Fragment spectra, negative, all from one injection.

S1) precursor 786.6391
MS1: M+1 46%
309.2805 999 C20H37O2-
337.3113 323 C22H41O2-
61.0060 261
78.9579 230
499.5343 165
713.7314 158
297.2199 142 C14H34O4P-
281.2489 129 C18H33O2-
83.0942 126
Assignment: Likely formula C45H90NO7P ([M-H]-, ion C45H89NO7P-). Class: Glycerophospholipids. Observed at 12.7 min.

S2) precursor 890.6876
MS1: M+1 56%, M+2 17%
255.2337 999 C16H31O2-
367.3605 410 C24H47O2-
428.0998 174
311.8156 144
309.8089 139
Assignment: Tentative composition C49H97NO10P-. Class: Glycerophospholipids. Observed at 12.7 min.

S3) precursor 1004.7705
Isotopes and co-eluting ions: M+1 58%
303.2330 999 C20H31O2-
283.2634 812
217.0280 455 C8H10O5P-
217.0027 339
259.2415 202
78.9575 176
491.9026 158
Assignment: Likely formula C59H108NO9P ([M-H]-, ion C59H107NO9P-). Class: Glycerophospholipids. Observed at 12.7 min.
Ranked candidates for C59H108NO9P [M-H]-: CCC=CCC=CCC=CCC=CCCCCCCC(=O)OC(COC(=O)CCCCCCCCCCCCCCCCC)COP(=O)(O)OCCNC(=O)CCCCCCCCCCCCCCC 30%; CCC=CCC=CCC=CCC=CCCCCCCC(=O)OCC(COP(=O)(O)OCCNC(=O)CCCCCCCCCCCCCCC)OC(=O)CCCCCCCCCCCCCCCCC 10%; other 60%

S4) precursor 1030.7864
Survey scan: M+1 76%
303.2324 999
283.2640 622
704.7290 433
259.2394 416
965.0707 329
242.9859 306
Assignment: Tentative composition C61H109NO9P-. This scan alone may not settle the call. Observed at 12.8 min.

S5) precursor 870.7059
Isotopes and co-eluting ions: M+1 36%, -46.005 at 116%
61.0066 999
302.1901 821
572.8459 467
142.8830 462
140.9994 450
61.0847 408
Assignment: Tentative composition C50H96NO10-. This scan alone may not settle the call. Some main peaks are unassigned, so the spectrum may be mixed. Observed at 12.8 min.

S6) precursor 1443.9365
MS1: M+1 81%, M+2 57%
277.2175 999 C18H29O2-
279.2336 729 C18H31O2-
152.9953 561
415.2220 209
127.0661 197
Assignment: Likely the lipid CL 72:10 (C81H138O17P2, [M-H]-). Observed at 12.8 min.

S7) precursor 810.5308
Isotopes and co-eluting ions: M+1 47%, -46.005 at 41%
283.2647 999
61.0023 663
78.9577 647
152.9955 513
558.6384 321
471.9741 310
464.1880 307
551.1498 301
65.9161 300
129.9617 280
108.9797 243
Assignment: Tentative composition C44H77NO10P-. Some main peaks are unassigned, so the spectrum may be mixed. Observed at 12.8 min.

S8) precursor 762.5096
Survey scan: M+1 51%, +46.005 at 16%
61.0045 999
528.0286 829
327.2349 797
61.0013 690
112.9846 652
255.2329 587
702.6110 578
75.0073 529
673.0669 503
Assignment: Tentative composition C43H73NO8P-. Some main peaks are unassigned, so the spectrum may be mixed. Observed at 12.8 min.

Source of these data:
Species: Mus musculus
Mass spectrometer: Thermo Q Exactive HF-X Orbitrap
Extract: water/methanol/MTBE liquid-liquid partition
Material: liver
Strain: C57BL/6J
Method: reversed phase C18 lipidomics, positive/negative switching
Genotype: wild type
This injection: experimental factor(s): p53 +/+
Dataset: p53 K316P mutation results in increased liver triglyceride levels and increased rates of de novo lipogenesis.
